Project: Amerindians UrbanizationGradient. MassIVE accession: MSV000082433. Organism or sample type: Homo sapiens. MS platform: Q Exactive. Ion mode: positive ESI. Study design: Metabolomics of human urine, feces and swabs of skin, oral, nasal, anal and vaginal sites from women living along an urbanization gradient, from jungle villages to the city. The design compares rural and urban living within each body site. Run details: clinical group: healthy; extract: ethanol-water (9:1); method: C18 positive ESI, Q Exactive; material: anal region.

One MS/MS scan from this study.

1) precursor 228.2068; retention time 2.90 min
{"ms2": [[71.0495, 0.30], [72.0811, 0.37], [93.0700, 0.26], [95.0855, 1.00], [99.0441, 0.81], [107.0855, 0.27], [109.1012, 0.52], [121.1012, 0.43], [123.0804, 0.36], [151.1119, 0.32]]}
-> Ion formula probably C12H26N3O+. This scan alone may not settle the call. (p = 0.90)
